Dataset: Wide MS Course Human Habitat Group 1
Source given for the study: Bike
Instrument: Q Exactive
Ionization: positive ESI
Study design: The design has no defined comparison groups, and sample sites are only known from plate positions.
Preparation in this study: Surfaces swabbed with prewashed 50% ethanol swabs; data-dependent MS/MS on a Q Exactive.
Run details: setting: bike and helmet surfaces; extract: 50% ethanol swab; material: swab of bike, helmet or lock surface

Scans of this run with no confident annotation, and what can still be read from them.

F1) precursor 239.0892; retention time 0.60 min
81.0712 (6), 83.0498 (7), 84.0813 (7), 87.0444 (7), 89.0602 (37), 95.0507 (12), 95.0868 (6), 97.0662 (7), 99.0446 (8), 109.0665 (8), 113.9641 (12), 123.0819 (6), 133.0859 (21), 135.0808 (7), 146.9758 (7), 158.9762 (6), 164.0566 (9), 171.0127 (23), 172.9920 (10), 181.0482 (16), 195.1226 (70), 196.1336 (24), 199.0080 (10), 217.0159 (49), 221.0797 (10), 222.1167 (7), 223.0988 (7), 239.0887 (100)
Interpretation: Mass differences fit H2O to 221.0797, C2H5NO2 to 164.0566. Low-mass fragments fit 164.0566 C6H6N5O+, 99.0446 C5H7O2+, 89.0602 C4H9O2+. Possible markers: 89.0602 (polyethylene glycol unit).

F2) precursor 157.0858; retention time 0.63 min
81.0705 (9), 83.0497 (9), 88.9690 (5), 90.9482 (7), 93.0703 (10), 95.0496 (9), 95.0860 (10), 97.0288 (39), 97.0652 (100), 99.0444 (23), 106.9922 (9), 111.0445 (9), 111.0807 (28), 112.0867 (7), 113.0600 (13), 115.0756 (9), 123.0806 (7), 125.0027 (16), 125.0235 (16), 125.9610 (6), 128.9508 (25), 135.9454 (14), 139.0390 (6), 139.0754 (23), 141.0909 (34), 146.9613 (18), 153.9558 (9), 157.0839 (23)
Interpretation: Mass differences fit H2O to 139.0754, CH2O2 to 111.0807, C2H4O2 to 97.0652. Composition C8H13O3+; not identified further. This scan alone may not settle the call.

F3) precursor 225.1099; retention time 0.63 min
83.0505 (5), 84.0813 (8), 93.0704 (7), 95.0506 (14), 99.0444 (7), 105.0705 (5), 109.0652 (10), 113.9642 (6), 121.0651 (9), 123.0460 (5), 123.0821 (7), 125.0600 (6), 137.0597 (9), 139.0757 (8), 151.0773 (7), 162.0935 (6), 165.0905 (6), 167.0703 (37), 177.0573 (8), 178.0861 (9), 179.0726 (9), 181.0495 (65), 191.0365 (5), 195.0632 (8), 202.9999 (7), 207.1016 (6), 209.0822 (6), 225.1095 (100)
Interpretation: Low-mass fragments fit 99.0444 C5H7O2+, 84.0813 C5H10N+.

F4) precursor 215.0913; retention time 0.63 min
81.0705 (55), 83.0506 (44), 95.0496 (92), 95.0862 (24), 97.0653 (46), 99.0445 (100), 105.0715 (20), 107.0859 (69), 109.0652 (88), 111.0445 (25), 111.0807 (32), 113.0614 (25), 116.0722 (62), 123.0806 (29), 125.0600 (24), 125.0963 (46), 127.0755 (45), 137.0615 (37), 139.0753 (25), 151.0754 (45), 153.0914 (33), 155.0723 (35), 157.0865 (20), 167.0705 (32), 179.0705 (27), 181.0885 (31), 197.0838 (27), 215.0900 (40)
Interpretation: Mass differences fit 2 H2O to 179.0705, CH2O2 + H2O to 151.0754. Main product ions: 109.0652 C7H9O+, 99.0445 C5H7O2+, 95.0496 C6H7O+. Best ion formula, uncertain: C10H15O5+.

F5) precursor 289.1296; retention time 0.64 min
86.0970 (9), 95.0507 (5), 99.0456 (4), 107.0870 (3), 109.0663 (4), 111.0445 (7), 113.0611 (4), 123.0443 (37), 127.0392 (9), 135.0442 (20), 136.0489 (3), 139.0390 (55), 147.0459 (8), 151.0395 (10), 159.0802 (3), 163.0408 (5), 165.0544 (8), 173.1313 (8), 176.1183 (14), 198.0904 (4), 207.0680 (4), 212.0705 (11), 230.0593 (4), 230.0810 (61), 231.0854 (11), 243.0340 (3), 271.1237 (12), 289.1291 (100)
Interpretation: Fragment formulas: 230.0810 C13H12NO3+, 212.0705 C13H10NO2+, 176.1183 C10H14N3+, 139.0390 C7H7O3+, 135.0442 C8H7O2+, 123.0443 C7H7O2+. Ion C14H17N4O3+, likely [M+H]+ of C14H16N4O3; structure open.

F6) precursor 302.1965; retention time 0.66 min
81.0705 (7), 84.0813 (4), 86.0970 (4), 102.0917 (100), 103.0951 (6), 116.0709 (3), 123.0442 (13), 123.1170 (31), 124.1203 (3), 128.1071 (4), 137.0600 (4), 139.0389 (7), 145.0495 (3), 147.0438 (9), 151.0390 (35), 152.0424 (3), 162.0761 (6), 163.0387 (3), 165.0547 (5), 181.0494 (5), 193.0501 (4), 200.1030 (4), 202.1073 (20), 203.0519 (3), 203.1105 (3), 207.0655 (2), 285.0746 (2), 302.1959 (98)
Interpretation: Main product ions: 151.0390 C8H7O3+, 102.0917 C5H12NO+. Best ion formula, uncertain: C15H28NO5+.
Structure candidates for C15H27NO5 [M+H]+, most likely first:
  CC1(C)CC(O)CC(C)(C)N1CCOC(=O)CCC(=O)O (0.41)
  CC1(C)CC(OC(=O)CCC(=O)O)CC(C)(C)N1CCO (0.08)
  none of these (0.51)

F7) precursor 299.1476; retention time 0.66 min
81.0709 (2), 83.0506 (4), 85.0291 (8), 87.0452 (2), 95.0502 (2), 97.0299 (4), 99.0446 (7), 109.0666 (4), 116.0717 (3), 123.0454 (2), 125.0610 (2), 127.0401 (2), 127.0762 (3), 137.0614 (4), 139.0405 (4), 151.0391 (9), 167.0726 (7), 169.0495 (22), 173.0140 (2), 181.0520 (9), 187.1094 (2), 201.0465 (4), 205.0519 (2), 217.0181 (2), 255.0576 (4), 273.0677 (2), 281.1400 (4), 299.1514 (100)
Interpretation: Low-mass fragments fit 99.0446 C5H7O2+, 85.0291 C4H5O2+.

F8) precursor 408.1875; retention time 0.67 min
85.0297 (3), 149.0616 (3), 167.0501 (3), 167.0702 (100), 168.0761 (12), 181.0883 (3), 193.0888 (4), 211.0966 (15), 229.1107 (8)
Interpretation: Fragment formulas: 211.0966 C11H15O4+, 167.0702 C9H11O3+. Tentatively COc1cc(CC(O)CO)cc(OC)c1OC1OC(CO)C(O)C(O)C1O or a related isomer (C17H26O10, [M+NH4]+).
Structure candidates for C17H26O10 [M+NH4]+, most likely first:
  COc1cc(CC(O)CO)cc(OC)c1OC1OC(CO)C(O)C(O)C1O (0.53)
  Todatriol glucoside, COc1cc(CC(O)COC2OC(CO)C(O)C(O)C2O)cc(O)c1OC (0.10)
  COc1cc(CC(O)COC2OC(CO)C(O)C(O)C2O)cc(OC)c1O (0.06)
  none of these (0.31)

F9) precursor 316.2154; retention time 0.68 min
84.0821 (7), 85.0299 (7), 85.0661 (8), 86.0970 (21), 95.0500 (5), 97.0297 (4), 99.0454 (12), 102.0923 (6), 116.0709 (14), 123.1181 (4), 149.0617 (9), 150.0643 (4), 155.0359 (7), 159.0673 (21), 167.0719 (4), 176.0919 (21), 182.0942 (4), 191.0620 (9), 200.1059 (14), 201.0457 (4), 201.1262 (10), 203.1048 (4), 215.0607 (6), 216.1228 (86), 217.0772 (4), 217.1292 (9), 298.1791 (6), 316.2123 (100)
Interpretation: Low-mass fragments fit 116.0709 C5H10NO2+, 86.0970 C5H12N+. Possible markers: 86.0970 (leucine or isoleucine immonium).

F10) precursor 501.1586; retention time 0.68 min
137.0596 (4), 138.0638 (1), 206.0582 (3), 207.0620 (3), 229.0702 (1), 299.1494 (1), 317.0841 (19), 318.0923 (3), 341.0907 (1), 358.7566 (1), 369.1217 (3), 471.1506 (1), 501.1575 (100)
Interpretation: Fragments: 317.0841 C11H18NaO9+, 207.0620 C9H12NaO4+, 137.0596 C8H9O2+. Tentatively COc1cc(OC)c(OC2OC(COC3OCC(O)(CO)C3O)C(O)C(O)C2O)c(OC)c1 or a related isomer (C20H30O13, [M+Na]+). Likely class: Organooxygen compounds.

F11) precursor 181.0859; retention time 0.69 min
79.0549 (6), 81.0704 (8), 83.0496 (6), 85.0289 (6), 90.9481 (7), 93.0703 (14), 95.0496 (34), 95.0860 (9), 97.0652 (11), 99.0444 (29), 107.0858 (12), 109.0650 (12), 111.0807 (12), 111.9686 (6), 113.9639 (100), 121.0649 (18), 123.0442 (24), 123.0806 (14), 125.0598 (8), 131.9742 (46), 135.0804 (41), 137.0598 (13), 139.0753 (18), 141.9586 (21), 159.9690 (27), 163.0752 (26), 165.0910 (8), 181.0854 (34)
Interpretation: Mass differences fit H2O to 163.0752, C2H2O to 139.0753, C2H4O2 to 121.0649, C2H2O3 to 107.0858. Fragments: 163.0752 C10H11O2+, 123.0442 C7H7O2+, 99.0444 C5H7O2+, 95.0496 C6H7O+. Best ion formula, uncertain: C10H13O3+.

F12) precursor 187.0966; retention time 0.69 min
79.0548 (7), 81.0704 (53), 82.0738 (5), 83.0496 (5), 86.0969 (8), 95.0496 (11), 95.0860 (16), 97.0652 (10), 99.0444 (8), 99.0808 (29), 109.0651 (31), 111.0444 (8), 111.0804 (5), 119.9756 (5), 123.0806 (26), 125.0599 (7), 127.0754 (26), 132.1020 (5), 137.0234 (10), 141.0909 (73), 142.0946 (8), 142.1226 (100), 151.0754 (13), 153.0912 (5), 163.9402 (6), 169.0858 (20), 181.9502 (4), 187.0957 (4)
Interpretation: Mass differences fit H2O to 169.0858, 2 H2O to 151.0754, CH2O2 to 141.0909, C2H4O2 to 127.0754. Peaks explained: 141.0909 C8H13O2+, 109.0651 C7H9O+, 99.0808 C6H11O+, 81.0704 C6H9+. Ion C9H15O4+, likely [M+H]+ of C9H14O4; structure open.

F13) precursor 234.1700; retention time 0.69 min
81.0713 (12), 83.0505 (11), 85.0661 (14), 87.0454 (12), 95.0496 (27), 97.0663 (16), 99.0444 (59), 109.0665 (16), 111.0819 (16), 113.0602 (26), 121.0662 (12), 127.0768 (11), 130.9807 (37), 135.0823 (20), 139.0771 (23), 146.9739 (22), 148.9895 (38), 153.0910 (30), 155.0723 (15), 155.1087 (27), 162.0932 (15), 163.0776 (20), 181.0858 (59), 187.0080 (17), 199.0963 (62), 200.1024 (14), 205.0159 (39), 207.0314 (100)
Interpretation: Main product ions: 113.0602 C6H9O2+, 99.0444 C5H7O2+, 95.0496 C6H7O+. Ion C11H24NO4+, likely [M+NH4]+ of C11H20O4; structure open. Much of the strong signal is not assigned to this ion.

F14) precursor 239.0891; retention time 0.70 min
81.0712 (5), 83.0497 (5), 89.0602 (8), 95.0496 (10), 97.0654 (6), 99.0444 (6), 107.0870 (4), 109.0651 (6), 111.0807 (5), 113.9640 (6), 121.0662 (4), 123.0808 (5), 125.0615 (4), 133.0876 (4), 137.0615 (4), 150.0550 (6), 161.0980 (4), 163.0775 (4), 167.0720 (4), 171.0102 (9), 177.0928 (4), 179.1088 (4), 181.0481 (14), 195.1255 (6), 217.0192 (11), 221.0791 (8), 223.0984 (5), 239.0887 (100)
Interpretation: Mass differences fit H2O to 221.0791. Ion C10H16NaO5+, likely [M+Na]+ of C10H16O5; structure open.

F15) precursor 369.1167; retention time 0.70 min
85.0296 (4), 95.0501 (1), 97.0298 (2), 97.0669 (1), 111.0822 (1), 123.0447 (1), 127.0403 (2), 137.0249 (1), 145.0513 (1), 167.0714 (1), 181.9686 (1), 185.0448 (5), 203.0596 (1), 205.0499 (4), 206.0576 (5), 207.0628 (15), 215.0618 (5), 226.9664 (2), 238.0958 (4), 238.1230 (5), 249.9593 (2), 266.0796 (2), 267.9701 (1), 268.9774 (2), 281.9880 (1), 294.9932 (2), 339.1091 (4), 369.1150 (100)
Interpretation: Peaks explained: 207.0628 C9H12NaO4+, 185.0448 C8H9O5+, 95.0501 C6H7O+. Best ion formula, uncertain: C15H22NaO9+.
